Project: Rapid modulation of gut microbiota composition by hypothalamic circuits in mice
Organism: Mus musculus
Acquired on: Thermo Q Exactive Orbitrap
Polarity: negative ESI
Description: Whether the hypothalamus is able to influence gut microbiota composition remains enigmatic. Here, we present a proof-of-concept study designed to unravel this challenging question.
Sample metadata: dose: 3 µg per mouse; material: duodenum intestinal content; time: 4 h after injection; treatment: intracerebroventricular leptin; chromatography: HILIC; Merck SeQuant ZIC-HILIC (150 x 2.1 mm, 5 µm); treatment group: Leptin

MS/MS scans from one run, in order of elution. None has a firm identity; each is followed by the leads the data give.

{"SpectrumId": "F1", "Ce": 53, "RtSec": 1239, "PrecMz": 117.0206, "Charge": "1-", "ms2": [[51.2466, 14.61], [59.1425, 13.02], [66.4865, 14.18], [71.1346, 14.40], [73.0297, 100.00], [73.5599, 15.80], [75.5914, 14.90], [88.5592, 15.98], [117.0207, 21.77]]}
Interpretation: Ion formula probably C5HN4-. This ion alone may not settle the call.

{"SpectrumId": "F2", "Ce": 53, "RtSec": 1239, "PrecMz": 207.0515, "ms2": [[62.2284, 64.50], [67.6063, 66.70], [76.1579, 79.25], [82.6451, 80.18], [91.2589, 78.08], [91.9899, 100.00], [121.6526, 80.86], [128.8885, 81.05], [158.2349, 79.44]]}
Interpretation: Ion formula probably C7H11O7-. This scan alone may not settle the call. Some main peaks are unassigned, so the spectrum may be mixed.

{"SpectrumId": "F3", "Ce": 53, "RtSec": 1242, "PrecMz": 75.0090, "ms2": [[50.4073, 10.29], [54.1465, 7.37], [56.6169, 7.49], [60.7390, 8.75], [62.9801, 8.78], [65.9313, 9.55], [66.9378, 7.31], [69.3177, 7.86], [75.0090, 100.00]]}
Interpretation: Ion formula probably C2H3O3-. This scan alone may not settle the call.

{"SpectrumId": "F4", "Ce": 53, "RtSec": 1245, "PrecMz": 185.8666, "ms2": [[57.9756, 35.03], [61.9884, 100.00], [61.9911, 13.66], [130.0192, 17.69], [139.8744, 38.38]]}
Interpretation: Reads as inorganic or metal-containing ion. This scan alone may not settle the call.

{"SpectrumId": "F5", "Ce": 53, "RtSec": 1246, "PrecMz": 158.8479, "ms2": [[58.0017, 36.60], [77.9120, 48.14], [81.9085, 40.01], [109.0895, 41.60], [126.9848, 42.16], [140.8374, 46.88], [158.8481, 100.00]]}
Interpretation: Reads as inorganic or metal-containing ion.

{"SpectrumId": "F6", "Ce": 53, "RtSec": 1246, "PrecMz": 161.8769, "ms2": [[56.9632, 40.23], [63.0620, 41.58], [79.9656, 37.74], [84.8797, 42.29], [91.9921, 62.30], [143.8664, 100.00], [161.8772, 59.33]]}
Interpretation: Reads as inorganic or metal-containing ion.

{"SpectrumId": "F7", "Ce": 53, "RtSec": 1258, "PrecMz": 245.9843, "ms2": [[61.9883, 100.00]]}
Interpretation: Candidate ion formulas, none certain: C4H9NO7PS- (score 0.23, explains 66%). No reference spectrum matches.

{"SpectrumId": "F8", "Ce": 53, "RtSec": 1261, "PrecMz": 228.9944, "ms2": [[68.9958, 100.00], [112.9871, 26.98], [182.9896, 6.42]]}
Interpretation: Ion formula probably C4H3F6O4-.

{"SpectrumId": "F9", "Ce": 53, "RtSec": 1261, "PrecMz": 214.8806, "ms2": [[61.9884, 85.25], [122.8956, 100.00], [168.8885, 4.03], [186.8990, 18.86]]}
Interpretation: Reads as inorganic or metal-containing ion.

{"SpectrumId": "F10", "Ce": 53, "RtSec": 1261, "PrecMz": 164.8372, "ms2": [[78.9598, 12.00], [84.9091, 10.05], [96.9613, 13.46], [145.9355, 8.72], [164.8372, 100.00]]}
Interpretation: Reads as inorganic or metal-containing ion.

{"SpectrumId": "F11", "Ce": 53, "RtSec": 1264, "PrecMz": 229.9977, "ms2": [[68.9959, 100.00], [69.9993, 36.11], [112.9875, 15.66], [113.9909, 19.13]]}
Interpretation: Ion formula probably C4H3F6O4-. What was isolated is the M+1 isotope of that ion.

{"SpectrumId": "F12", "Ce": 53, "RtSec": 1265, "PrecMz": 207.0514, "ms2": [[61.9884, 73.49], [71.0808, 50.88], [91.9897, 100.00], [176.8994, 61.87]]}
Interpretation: Ion formula probably C7H11O7-. This scan alone may not settle the call. Some main peaks are unassigned, so the spectrum may be mixed.

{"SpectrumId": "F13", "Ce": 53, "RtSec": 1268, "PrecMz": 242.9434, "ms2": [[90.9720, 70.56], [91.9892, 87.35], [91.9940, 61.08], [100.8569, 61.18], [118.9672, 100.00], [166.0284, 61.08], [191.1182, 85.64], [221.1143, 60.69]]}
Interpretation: Reads as inorganic or metal-containing ion. This scan alone may not settle the call.

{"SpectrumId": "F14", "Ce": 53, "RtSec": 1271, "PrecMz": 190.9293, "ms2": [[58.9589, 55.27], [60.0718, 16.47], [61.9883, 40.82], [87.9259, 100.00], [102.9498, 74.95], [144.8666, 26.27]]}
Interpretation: Reads as inorganic or metal-containing ion.

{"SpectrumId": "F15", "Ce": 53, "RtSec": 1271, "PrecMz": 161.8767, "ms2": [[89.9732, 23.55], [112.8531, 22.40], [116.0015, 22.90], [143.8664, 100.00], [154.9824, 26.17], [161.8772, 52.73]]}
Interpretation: Reads as inorganic or metal-containing ion.

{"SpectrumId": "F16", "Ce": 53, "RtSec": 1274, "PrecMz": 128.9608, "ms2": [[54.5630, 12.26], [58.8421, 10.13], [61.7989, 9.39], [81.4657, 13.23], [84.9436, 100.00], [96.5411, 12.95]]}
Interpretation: Reads as inorganic or metal-containing ion. This scan alone may not settle the call. The spectrum may be mixed.

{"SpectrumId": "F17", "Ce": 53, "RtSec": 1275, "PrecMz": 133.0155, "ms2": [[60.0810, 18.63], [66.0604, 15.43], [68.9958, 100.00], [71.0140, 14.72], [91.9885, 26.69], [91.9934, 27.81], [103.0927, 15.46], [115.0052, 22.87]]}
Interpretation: Fragments with one fitting formula: 71.0140 C3H3O2-. Formula: undetermined. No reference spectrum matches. The spectrum may be mixed.

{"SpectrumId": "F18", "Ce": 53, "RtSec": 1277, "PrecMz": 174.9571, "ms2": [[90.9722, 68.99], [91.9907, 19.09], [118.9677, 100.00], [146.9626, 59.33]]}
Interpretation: Reads as inorganic or metal-containing ion. This scan alone may not settle the call.

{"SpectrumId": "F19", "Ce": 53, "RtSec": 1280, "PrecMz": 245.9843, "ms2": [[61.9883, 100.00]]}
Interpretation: Candidate ion formulas, none certain: C4H9NO7PS- (score 0.20, explains 65%). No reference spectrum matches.

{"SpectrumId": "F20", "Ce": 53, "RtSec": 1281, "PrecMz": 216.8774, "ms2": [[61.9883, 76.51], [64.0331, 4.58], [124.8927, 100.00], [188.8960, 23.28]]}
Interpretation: Reads as inorganic or metal-containing ion.

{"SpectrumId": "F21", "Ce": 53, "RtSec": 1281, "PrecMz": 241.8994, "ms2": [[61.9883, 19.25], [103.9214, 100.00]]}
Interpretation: Reads as inorganic or metal-containing ion. This scan alone may not settle the call.

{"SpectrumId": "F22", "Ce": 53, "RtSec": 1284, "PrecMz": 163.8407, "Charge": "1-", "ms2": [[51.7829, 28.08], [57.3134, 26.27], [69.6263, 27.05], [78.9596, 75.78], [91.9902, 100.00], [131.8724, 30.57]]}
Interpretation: Reads as inorganic or metal-containing ion. This scan alone may not settle the call. The spectrum may be mixed.

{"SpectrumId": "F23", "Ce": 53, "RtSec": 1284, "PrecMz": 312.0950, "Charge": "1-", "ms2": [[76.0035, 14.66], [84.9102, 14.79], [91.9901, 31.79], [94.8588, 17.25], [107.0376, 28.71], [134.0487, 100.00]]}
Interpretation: [M+HCOO]- of C10H13N5O4; best candidate, uncertain: Adenosine, Nc1ncnc2c1ncn2C1OC(CO)C(O)C1O.
Ranked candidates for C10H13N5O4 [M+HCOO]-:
- Adenosine, Nc1ncnc2c1ncn2C1OC(CO)C(O)C1O (67%)
- none of these (33%)

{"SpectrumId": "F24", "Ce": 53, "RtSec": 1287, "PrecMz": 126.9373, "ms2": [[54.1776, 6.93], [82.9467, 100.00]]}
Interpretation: Reads as inorganic or metal-containing ion. This scan alone may not settle the call.

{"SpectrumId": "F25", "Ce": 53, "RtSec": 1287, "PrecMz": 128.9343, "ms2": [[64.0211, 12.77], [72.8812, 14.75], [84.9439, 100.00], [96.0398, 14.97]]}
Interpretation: Reads as inorganic or metal-containing ion.
